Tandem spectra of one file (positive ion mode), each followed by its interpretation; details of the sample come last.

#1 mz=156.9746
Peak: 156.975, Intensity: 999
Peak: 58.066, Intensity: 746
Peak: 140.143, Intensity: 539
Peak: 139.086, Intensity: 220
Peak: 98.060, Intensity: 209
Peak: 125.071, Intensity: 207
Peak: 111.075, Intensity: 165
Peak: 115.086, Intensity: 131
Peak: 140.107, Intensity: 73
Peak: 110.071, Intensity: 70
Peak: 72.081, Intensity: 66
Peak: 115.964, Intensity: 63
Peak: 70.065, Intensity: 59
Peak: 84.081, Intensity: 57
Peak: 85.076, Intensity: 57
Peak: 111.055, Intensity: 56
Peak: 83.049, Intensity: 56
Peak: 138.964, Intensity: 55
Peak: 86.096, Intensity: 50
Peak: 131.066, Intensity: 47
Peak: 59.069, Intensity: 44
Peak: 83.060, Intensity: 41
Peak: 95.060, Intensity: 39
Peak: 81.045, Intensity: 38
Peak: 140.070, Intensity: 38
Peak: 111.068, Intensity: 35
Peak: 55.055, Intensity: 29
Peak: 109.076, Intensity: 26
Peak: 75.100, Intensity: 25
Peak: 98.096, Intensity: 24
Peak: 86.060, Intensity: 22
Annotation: No confident formula. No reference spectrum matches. Retention 16 s.

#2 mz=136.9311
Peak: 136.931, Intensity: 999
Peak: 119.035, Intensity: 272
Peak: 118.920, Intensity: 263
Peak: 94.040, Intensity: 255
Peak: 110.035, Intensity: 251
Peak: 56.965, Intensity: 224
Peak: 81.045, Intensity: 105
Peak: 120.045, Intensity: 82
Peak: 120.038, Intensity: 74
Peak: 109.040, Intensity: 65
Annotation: Precursor loses H2O to 118.920, HPO3 to 56.965. No confident formula. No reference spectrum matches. Retention 17 s.

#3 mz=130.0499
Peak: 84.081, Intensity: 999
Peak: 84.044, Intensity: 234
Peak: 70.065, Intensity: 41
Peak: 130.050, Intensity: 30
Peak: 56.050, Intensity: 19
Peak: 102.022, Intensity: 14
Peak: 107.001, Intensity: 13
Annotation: The ion is C5H8NO3+. Much of the strong signal is not assigned to this ion. Retention 17 s.

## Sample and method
Source given for the study: environmental samples
MS platform: Q Exactive
Preparation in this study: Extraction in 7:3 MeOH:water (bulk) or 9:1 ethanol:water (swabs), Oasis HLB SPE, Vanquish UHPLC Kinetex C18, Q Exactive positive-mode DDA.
Sample: method: C18 reversed-phase, positive mode, Q Exactive DDA
Title: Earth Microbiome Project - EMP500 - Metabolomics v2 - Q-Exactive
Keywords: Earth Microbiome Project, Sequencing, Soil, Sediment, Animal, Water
